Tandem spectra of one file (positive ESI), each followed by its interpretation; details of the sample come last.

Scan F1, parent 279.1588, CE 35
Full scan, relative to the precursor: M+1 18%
57.071 = 6% C4H9+
149.023 = 100% C8H5O3+
Result: C16H23O4+; most likely C16H22O4 as [M+H]+. No structure assigned. Likely class: Benzene and substituted derivatives. Retention time: 51 s.
Ranked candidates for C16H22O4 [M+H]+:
  Dibutyl phthalate, CCCCOC(=O)c1ccccc1C(=O)OCCCC (30%)
  Diisobutyl phthalate, CC(C)COC(=O)c1ccccc1C(=O)OCC(C)C (8%)
  none of these (62%)

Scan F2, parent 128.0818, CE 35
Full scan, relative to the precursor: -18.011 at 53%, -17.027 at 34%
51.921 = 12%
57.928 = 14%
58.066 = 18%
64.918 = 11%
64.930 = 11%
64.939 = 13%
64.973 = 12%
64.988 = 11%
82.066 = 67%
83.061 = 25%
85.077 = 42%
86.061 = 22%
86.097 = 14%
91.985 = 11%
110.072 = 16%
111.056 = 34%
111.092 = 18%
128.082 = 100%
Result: The ion is C5H10N3O+. Retention time: 54 s.

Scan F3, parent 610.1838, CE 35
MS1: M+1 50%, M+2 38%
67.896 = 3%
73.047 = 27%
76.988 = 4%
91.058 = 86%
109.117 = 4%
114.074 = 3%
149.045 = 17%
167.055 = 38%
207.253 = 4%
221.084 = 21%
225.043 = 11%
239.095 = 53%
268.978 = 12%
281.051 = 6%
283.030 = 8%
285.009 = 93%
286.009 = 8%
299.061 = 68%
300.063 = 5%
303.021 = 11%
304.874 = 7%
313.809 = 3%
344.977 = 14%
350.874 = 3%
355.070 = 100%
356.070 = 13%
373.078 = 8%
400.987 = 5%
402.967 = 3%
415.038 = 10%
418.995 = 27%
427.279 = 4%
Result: Likely siloxane background ion. Retention time: 57 s.

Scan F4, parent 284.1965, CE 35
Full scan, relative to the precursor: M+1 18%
101.877 = 18%
109.087 = 19%
146.892 = 17%
155.874 = 21%
193.134 = 47% C11H17N2O+ (loss of C3H9NO2)
206.977 = 27%
239.139 = 100% C12H19N2O3+ (loss of C2H7N)
257.150 = 19%
Result: Tentative composition C14H26N3O3+. A better scan would help confirm this. Retention time: 56 s.

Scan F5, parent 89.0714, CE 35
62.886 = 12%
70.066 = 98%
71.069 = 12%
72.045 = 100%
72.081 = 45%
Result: C3H9N2O+; most likely C3H8N2O as [M+H]+. No structure assigned. The spectrum may be mixed. Retention time: 57 s.

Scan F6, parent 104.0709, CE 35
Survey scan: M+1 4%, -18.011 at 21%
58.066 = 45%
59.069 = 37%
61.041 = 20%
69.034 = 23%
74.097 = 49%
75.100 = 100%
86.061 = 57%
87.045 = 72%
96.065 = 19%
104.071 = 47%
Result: C4H10NO2+; most likely C4H9NO2 as [M+H]+. No structure assigned. Retention time: 56 s.

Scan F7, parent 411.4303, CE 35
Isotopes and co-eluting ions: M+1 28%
74.097 = 100% C4H12N+
79.869 = 12%
103.044 = 10%
170.008 = 12%
300.342 = 10%
321.339 = 13%
Result: Tentative composition C26H55N2O+. Retention time: 48 s.

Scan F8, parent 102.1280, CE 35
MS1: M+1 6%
58.066 = 4% C3H8N+ (loss of C3H8)
72.081 = 2% C4H10N+ (loss of C2H6)
74.097 = 14% C4H12N+ (loss of C2H4)
102.128 = 100% precursor
Result: Tentatively Triethylamine, CCN(CC)CC (C6H15N, [M+H]+). Likely class: Organonitrogen compounds. Retention time: 57 s.
Ranked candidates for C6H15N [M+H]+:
  Triethylamine, CCN(CC)CC (55%)
  none of these (45%)

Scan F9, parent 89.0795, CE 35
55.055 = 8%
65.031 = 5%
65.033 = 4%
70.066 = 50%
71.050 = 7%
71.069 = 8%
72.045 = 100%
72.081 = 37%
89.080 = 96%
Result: No confident match or formula. The spectrum may be mixed. Retention time: 57 s.

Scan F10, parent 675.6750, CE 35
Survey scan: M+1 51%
55.055 = 11% C4H7+
57.071 = 18% C4H9+
67.055 = 11% C5H7+
69.070 = 35% C5H9+
71.086 = 15% C5H11+
81.070 = 21% C6H9+
83.086 = 37% C6H11+
85.102 = 7% C6H13+
86.060 = 7% C4H8NO+
93.071 = 8% C7H9+
95.086 = 26% C7H11+
97.065 = 12% C6H9O+
97.102 = 41% C7H13+
100.076 = 9% C5H10NO+
107.086 = 12% C8H11+
109.101 = 17% C8H13+
111.081 = 10% C7H11O+
111.117 = 22% C8H15+
114.091 = 19% C6H12NO+
121.101 = 19% C9H13+
123.117 = 9% C9H15+
125.096 = 12% C8H13O+
128.107 = 7% C7H14NO+
135.117 = 26% C10H15+
137.133 = 8% C10H17+
149.133 = 13% C11H17+
153.128 = 6% C10H17O+
163.148 = 10% C12H19+
177.164 = 7% C13H21+
184.170 = 7% C11H22NO+
240.232 = 6% C15H30NO+
296.295 = 6% C19H38NO+
303.304 = 32% C22H39+
321.315 = 34% C22H41O+
338.341 = 100%
339.345 = 13%
Result: The ion is C44H87N2O2+. Likely class: Fatty Acyls. Retention time: 48 s.

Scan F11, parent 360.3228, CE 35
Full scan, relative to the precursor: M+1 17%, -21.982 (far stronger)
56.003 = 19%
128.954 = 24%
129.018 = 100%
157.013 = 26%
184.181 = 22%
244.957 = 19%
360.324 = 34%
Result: Tentative composition C22H43NNaO+. Another ion of the same compound would help confirm this. Retention time: 56 s.

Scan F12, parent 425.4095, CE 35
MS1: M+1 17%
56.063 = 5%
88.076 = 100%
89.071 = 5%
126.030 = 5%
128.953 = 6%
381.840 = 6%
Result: Formula candidates: C26H53N2O2+ 0.76. Top candidate: [M+H]+ of C26H52N2O2. Under C26H53N2O2+: peaks explained: 89.071 C3H9N2O+, 88.076 C4H10NO+. Retention time: 48 s.

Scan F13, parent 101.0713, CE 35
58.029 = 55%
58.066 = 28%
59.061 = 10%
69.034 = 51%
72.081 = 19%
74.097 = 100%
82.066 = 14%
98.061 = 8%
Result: Tentative composition C4H9N2O+. The spectrum may be mixed. Retention time: 57 s.

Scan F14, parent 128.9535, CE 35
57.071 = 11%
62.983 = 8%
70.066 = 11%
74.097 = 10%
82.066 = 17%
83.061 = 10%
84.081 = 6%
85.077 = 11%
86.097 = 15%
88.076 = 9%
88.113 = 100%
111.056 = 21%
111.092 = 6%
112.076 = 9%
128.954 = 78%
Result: No annotation. The spectrum may be mixed. Retention time: 57 s.

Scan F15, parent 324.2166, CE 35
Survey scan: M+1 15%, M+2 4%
57.071 = 14% C4H9+
70.947 = 12%
112.076 = 11%
149.023 = 100% C8H5O3+
202.826 = 42%
304.871 = 45%
Result: Tentative composition C18H30NO4+. Likely class: Benzene and substituted derivatives. Retention time: 49 s.

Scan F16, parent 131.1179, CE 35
56.050 = 4% C3H6N+ (loss of C3H9NO)
56.059 = 4%
57.071 = 9% C4H9+ (loss of C2H6N2O)
60.045 = 7% C2H6NO+ (loss of C4H9N)
65.005 = 4%
65.016 = 3%
70.066 = 4% C4H8N+ (loss of C2H7NO)
71.061 = 3%
72.082 = 5% C4H10N+ (loss of C2H5NO)
74.097 = 12% C4H12N+ (loss of C2H3NO)
83.061 = 3%
84.045 = 4%
85.084 = 3%
86.097 = 9% C5H12N+ (loss of CH3NO)
87.092 = 9% C4H11N2+ (loss of C2H4O)
88.076 = 19% C4H10NO+ (loss of C2H5N)
88.113 = 100% C5H14N+ (loss of HNCO)
89.071 = 7% C3H9N2O+ (loss of C3H6)
89.116 = 7%
113.071 = 7%
131.118 = 3% precursor
Result: C6H15N2O+; most likely C6H14N2O as [M+H]+. No structure assigned. The spectrum may be mixed. Retention time: 55 s.

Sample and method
Organism: Bacteroides fragilis
Instrument: Thermo Q-Exactive HF
Treatment: 13C-labelled inulin tracer
Material: microbial cells
Time: 24 h
Strain: ATCC 25285
Method: HILIC-HRMS
Sample: sample source: Bacteroides fragilis cells
Data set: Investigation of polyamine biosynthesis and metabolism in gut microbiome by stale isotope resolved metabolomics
